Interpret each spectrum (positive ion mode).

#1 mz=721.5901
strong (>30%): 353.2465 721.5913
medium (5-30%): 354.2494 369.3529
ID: Tentatively the lipid CE 22:5 (C49H78O2, [M+Na]+). (p = 0.66). Retention 1707 s.
Peak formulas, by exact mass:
  353.2465 C22H34NaO2+
  369.3529 C27H45+
  721.5913 C49H78NaO2+ precursor

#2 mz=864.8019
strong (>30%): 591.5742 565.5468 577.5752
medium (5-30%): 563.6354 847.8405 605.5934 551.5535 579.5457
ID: Composition C54H106NO6+; not identified further. A better scan would help confirm this. Retention 1708 s.

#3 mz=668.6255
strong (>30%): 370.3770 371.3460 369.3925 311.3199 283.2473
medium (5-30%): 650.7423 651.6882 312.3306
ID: Tentative composition C45H80NO2+. The selected precursor is its M+2 isotope peak. Retention 1712 s.

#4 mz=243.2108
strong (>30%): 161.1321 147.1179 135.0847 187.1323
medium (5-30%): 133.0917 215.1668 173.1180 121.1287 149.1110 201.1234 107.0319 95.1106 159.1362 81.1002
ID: Composition C18H27+; not identified further. A better scan would help confirm this. Some main peaks are unassigned, so the spectrum may be mixed. Retention 1712 s.

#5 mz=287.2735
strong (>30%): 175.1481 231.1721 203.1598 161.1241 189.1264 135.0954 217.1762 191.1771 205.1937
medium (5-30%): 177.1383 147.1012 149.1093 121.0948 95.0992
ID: Tentative composition C21H35+. Some main peaks are unassigned, so the spectrum may be mixed. Retention 1714 s.

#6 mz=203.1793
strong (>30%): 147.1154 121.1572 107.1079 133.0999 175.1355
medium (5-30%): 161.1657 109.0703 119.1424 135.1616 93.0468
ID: Tentative composition C15H23+. A better scan would help confirm this. Some main peaks are unassigned, so the spectrum may be mixed. Retention 1716 s.

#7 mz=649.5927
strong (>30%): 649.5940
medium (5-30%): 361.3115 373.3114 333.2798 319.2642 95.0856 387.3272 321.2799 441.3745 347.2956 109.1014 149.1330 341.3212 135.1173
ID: Tentatively the lipid CE 18:2 (C45H76O2, [M+H]+). (p = 0.51). Retention 1716 s.
Peak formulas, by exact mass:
  95.0856 C7H11+
  109.1014 C8H13+
  135.1173 C10H15+
  149.1330 C11H17+
  319.2642 C21H35O2+
  321.2799 C21H37O2+
  333.2798 C22H37O2+
  341.3212 C25H41+
  347.2956 C23H39O2+
  361.3115 C24H41O2+
  373.3114 C25H41O2+
  387.3272 C26H43O2+
  441.3745 C30H49O2+
  649.5940 C45H77O2+ precursor

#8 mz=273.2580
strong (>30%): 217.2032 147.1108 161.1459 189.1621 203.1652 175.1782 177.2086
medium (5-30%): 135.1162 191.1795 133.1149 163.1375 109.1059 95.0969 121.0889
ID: Tentative composition C20H33+. Some main peaks are unassigned, so the spectrum may be mixed. Retention 1717 s.

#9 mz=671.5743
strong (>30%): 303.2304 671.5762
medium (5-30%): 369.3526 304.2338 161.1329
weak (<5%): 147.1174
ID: Tentatively the lipid CE 18:2 (C45H76O2, [M+Na]+). (p = 0.58). Retention 1718 s.
Peak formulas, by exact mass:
  147.1174 C11H15+
  161.1329 C12H17+
  303.2304 C18H32NaO2+
  369.3526 C27H45+
  671.5762 C45H76NaO2+ precursor

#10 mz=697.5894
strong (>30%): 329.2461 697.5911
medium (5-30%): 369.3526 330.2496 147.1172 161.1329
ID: Ion C47H78NaO2+, likely [M+Na]+ of C47H78O2; structure open. Likely class: Steroids and steroid derivatives. (p = 0.94). Retention 1722 s.
Peak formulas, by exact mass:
  147.1172 C11H15+
  161.1329 C12H17+
  329.2461 C20H34NaO2+
  369.3526 C27H45+
  697.5911 C47H78NaO2+ precursor

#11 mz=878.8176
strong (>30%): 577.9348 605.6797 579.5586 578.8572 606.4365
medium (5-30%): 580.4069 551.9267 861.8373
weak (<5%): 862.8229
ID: Tentative composition C55H108NO6+. Some main peaks are unassigned, so the spectrum may be mixed. Retention 1722 s.

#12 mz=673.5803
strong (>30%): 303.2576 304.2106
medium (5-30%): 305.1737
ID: Tentative composition C45H76NaO2+. The selected precursor is its M+2 isotope peak. Retention 1723 s.

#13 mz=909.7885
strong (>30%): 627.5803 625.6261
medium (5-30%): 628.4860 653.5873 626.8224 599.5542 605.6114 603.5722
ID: Composition C57H106NaO6+; not identified further. A better scan would help confirm this. Retention 1724 s.

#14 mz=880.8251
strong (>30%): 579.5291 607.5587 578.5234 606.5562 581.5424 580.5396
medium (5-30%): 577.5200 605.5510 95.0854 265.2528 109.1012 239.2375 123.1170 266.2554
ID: Composition C55H108NO6+; not identified further. The selected precursor is its M+2 isotope peak. Retention 1725 s.

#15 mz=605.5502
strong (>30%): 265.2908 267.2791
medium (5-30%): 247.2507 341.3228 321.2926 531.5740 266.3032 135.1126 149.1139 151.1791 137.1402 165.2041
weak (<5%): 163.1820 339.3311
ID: Tentative composition C39H73O4+. Retention 1727 s.

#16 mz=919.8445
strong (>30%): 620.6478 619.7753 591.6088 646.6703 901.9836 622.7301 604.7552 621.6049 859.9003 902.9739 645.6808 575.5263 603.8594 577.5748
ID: Tentative composition C57H111N2O6+. Another ion of the same compound would help confirm this. Retention 1729 s.

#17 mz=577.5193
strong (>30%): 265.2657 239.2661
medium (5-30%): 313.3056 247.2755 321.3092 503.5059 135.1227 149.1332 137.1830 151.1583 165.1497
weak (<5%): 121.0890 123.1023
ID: Composition C37H69O4+; not identified further. A better scan would help confirm this. Retention 1729 s.

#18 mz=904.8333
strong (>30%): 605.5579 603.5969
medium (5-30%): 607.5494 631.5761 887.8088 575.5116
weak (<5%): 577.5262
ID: Composition C57H110NO6+; not identified further. Retention 1731 s.

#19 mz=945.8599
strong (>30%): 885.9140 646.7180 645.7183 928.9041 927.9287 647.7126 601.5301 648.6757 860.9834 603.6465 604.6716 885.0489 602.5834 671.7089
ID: Composition C59H113N2O6+; not identified further. Another ion of the same compound would help confirm this. Retention 1731 s.

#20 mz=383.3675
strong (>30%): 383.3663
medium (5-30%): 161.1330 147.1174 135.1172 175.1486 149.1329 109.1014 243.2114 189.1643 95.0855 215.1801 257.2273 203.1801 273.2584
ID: Composition C28H47+; not identified further. Likely class: Steroids and steroid derivatives. (p = 1.00). Retention 1731 s.
Chance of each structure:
  Campesterol, CC(C)C(C)CCC(C)C1CCC2C3CC=C4CC(O)CCC4(C)C3CCC12C as [M+H-H2O]+, p=0.30
  6alpha-hydroxycampestanol, CC(C)C(C)CCC(C)C1CCC2C3CC(O)C4CC(O)CCC4(C)C3CCC12C as [M+H-2H2O]+, p=0.04
  other, p=0.66
Peak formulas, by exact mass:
  95.0855 C7H11+
  109.1014 C8H13+
  135.1172 C10H15+
  147.1174 C11H15+
  149.1329 C11H17+
  161.1330 C12H17+
  175.1486 C13H19+
  189.1643 C14H21+
  203.1801 C15H23+
  215.1801 C16H23+
  243.2114 C18H27+
  257.2273 C19H29+
  273.2584 C20H33+
  383.3663 C28H47+ precursor

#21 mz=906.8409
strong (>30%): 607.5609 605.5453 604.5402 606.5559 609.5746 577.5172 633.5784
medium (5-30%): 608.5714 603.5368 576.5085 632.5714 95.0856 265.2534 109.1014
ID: Tentative composition C57H110NO6+. The selected precursor is its M+2 isotope peak. Retention 1732 s.

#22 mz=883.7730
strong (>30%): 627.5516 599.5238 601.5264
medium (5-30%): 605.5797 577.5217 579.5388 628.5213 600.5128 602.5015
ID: Composition C55H104NaO6+; not identified further. A better scan would help confirm this. Retention 1733 s.

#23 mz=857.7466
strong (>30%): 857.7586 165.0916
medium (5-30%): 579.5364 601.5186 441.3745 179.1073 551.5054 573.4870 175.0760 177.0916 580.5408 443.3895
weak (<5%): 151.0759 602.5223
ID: Small ions: 151.0759 C9H11O2+. Retention 1736 s.

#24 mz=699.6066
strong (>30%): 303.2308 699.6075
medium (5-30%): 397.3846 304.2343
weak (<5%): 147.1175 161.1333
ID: Likely SE 29:1/18:2, CCCCCC=CCC=CCCCCCCCC(=O)OC1CCC2(C)C(=CCC3C2CCC2(C)C(C(C)CCC(CC)C(C)C)CCC32)C1 or a close isomer (C47H80O2, [M+Na]+). Likely class: Steroids and steroid derivatives. (p = 0.78). Retention 1744 s.
Chance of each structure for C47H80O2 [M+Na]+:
  SE 29:1/18:2, CCCCCC=CCC=CCCCCCCCC(=O)OC1CCC2(C)C(=CCC3C2CCC2(C)C(C(C)CCC(CC)C(C)C)CCC32)C1, p=0.78
  other, p=0.22
Peak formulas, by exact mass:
  147.1175 C11H15+
  161.1333 C12H17+
  303.2308 C18H32NaO2+
  397.3846 C29H49+
  699.6075 C47H80NaO2+ precursor

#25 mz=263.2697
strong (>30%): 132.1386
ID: Tentative composition C14H35N2O2+. (p = 0.74). Retention 1746 s.
Peak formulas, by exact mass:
  132.1386 C7H18NO+

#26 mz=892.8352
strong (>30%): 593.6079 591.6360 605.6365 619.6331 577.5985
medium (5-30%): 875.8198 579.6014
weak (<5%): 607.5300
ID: Tentative composition C56H110NO6+. Retention 1748 s.

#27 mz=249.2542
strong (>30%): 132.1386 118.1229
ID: Small ions: 132.1386 C7H18NO+, 118.1229 C6H16NO+. Retention 1748 s.

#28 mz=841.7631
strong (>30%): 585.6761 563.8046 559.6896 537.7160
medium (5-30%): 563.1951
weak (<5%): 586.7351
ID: Tentative composition C53H102NaO5+. A better scan would help confirm this. Retention 1752 s.

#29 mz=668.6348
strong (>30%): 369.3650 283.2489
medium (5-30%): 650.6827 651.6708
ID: Tentative composition C45H82NO2+. A better scan would help confirm this. Some main peaks are unassigned, so the spectrum may be mixed. Retention 1755 s.

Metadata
Species: Homo sapiens
Acquired on: LTQ Velos ETD
Method: LC-MS/MS lipidomics positive mode
Material: blood plasma
Clinical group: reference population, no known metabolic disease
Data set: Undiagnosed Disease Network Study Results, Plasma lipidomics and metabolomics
